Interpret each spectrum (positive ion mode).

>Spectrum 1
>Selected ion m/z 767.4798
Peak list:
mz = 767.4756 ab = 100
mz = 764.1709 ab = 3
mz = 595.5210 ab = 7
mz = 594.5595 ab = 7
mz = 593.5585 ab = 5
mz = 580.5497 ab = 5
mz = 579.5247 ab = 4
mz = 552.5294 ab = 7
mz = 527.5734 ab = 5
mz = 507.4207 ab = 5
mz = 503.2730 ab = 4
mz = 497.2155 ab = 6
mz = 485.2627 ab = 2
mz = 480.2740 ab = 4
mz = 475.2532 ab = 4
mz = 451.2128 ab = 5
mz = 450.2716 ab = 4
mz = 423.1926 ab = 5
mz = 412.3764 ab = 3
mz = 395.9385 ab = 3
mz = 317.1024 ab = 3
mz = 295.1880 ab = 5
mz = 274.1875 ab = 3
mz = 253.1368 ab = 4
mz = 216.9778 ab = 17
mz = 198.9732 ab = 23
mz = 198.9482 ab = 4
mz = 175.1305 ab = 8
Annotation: Tentative composition C40H73NaO10P+. A better scan would help confirm this. It comes off at 510 s.

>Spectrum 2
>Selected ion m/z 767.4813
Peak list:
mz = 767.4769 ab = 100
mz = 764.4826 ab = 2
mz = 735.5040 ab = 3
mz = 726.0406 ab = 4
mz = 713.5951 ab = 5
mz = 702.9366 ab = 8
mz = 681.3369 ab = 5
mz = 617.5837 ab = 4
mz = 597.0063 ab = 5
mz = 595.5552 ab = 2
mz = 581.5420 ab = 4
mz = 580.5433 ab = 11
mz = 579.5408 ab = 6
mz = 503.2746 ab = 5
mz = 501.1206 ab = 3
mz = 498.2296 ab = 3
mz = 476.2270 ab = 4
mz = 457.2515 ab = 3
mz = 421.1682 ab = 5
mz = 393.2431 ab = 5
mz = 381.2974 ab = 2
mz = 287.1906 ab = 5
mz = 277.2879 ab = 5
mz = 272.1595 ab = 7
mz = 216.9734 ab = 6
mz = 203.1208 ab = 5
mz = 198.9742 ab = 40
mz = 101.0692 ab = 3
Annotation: Tentative composition C40H73NaO10P+. It comes off at 513 s.
Peak formulas, by exact mass: 767.4769 precursor; 581.5420 C37H73O4+; 198.9742 C5H5NaO5P+

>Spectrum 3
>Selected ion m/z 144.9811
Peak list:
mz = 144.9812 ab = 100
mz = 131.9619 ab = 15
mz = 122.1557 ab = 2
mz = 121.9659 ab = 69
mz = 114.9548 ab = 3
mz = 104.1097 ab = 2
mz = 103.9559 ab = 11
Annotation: Likely inorganic or metal-containing ion. Confidence 0.80. It comes off at 515 s.

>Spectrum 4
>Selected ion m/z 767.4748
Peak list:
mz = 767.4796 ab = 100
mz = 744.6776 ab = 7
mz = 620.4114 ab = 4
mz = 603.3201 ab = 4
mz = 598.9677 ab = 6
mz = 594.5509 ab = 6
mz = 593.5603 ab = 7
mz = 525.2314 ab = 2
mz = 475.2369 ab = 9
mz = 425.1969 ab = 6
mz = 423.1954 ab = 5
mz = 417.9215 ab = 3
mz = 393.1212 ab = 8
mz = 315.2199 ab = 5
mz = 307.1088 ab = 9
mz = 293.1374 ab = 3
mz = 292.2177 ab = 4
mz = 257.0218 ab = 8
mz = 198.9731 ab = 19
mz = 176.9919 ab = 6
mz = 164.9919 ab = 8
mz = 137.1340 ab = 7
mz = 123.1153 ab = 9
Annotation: Tentative composition C40H73NaO10P+. A better scan would help confirm this. It comes off at 515 s.

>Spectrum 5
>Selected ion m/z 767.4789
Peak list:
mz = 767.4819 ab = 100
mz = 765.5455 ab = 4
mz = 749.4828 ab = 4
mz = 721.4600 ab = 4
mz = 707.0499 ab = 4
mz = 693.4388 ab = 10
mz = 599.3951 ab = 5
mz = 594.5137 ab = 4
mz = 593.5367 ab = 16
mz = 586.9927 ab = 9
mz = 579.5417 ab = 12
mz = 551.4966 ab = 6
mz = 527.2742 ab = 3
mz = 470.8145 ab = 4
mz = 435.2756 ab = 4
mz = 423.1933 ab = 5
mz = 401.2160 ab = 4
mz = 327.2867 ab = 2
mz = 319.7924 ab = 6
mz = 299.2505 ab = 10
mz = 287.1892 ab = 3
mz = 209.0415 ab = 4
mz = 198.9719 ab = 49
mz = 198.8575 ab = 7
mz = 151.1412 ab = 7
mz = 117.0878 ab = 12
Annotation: Tentative composition C40H73NaO10P+. A better scan would help confirm this. It comes off at 517 s.

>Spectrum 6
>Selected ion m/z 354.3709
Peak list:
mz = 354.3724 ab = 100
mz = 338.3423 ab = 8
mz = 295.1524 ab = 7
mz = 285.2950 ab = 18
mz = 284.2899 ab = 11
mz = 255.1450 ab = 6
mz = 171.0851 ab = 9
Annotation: Tentative composition C23H48NO+. It comes off at 523 s.

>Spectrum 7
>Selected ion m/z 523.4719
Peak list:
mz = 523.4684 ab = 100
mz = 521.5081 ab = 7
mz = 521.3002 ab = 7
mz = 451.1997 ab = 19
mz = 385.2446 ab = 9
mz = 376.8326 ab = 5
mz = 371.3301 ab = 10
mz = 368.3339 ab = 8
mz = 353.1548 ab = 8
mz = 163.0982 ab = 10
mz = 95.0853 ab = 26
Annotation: Tentative composition C33H63O4+. This ion alone may not settle the call. It comes off at 529 s.

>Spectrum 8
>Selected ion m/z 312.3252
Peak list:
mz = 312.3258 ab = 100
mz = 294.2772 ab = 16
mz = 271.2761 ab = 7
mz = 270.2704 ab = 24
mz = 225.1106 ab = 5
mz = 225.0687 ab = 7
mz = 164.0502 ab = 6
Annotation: Tentative composition C20H42NO+. A better scan would help confirm this. It comes off at 529 s.

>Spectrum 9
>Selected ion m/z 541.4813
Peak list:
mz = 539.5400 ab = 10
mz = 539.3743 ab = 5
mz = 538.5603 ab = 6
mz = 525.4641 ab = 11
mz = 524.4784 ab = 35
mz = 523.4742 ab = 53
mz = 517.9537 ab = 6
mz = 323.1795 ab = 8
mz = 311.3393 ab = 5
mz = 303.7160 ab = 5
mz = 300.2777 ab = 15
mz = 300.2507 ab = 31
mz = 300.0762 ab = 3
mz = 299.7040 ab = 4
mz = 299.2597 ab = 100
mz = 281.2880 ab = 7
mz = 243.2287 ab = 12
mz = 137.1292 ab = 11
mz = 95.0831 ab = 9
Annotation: Tentative composition C33H65O5+. It comes off at 531 s.
Peak formulas, by exact mass: 523.4742 C33H63O4+; 299.2597 C18H35O3+; 243.2287 C15H31O2+

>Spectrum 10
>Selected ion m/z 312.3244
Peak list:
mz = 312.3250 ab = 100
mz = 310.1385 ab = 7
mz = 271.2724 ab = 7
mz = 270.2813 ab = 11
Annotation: Tentative composition C20H42NO+. A better scan would help confirm this. It comes off at 532 s.

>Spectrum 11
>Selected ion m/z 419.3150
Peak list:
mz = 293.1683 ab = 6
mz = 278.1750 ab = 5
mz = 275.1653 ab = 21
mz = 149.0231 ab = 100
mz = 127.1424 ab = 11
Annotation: Tentatively Diisononyl phthalate, CC(C)CCCCCCOC(=O)c1ccccc1C(=O)OCCCCCCC(C)C or a related isomer (C26H42O4, [M+H]+). Class: Benzene and substituted derivatives. Confidence 0.53. It comes off at 534 s.
Possible structures for C26H42O4 [M+H]+ (probability): Diisononyl phthalate, CC(C)CCCCCCOC(=O)c1ccccc1C(=O)OCCCCCCC(C)C (0.35); Dinonyl phthalate, CCCCCCCCCOC(=O)c1ccccc1C(=O)OCCCCCCCCC (0.04); CCCCCC(CCC)OC(=O)c1ccccc1C(=O)OCCC(CCC)C(C)C (0.03); none of these (0.58)
Peak formulas, by exact mass: 275.1653 C17H23O3+; 149.0231 C8H5O3+

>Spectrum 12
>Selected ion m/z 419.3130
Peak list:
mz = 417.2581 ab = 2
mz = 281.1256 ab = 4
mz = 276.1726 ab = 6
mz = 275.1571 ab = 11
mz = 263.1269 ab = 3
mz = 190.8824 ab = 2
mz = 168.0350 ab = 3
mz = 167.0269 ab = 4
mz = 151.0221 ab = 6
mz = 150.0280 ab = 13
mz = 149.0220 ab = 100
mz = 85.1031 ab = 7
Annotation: Likely formula C26H42O4 ([M+H]+, ion C26H43O4+). Class: Benzene and substituted derivatives. Confidence 0.79. It comes off at 536 s.
Possible structures for C26H42O4 [M+H]+ (probability): Diisononyl phthalate, CC(C)CCCCCCOC(=O)c1ccccc1C(=O)OCCCCCCC(C)C (0.34); Dinonyl phthalate, CCCCCCCCCOC(=O)c1ccccc1C(=O)OCCCCCCCCC (0.05); none of these (0.61)
Peak formulas, by exact mass: 149.0220 C8H5O3+

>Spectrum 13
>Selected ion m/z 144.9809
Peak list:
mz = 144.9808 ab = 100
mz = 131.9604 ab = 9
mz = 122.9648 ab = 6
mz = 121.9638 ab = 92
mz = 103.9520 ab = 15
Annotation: Likely chromium adduct ion: CrC2H7NO3+. A better scan would help confirm this. Confidence 0.76. It comes off at 548 s.

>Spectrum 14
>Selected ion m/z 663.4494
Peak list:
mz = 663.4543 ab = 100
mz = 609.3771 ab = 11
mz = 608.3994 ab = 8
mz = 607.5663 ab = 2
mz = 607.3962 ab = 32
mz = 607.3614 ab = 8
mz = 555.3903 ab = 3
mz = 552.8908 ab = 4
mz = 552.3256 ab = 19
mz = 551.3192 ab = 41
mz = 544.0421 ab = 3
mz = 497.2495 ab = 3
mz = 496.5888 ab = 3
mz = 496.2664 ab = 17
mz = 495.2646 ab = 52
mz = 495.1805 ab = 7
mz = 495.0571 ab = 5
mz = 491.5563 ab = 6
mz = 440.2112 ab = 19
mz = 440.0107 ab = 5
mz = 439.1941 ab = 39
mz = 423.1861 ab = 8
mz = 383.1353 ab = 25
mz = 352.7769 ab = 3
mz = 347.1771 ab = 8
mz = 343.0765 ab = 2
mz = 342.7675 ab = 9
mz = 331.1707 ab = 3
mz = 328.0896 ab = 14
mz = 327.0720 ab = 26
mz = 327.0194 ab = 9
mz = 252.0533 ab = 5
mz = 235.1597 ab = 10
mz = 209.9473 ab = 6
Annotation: Likely Tris(2,4-di-tert-butylphenyl)phosphate, CC(C)(C)c1ccc(OP(=O)(Oc2ccc(C(C)(C)C)cc2C(C)(C)C)Oc2ccc(C(C)(C)C)cc2C(C)(C)C)c(C(C)(C)C)c1 (C42H63O4P, [M+H]+). It comes off at 551 s.

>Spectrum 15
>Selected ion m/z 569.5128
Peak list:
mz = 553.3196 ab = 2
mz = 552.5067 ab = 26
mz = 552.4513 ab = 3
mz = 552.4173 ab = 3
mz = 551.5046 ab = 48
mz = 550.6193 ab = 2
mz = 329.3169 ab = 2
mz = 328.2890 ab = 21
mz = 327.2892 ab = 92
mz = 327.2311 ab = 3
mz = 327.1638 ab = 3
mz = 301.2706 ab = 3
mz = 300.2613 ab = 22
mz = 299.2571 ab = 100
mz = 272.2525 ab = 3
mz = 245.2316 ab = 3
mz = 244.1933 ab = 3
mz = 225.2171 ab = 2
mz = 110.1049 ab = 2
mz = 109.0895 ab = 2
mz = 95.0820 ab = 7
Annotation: Tentative composition C35H69O5+. It comes off at 556 s.
Peak formulas, by exact mass: 551.5046 C35H67O4+; 327.2892 C20H39O3+; 299.2571 C18H35O3+

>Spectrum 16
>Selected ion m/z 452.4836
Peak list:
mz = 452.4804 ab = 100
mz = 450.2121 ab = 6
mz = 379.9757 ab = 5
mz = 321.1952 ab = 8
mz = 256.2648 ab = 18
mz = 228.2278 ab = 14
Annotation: Tentative composition C30H62NO+. A better scan would help confirm this. It comes off at 558 s.

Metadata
Organism or sample type: Staphylococcus aureus
Mass spectrometer: maXis
Preparation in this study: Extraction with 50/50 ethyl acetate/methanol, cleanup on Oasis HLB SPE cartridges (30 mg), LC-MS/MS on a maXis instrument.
Run details: material: bacterial isolate extract; clinical group: atopic dermatitis; extract: ethyl acetate/methanol 50/50, SPE Oasis HLB
Title: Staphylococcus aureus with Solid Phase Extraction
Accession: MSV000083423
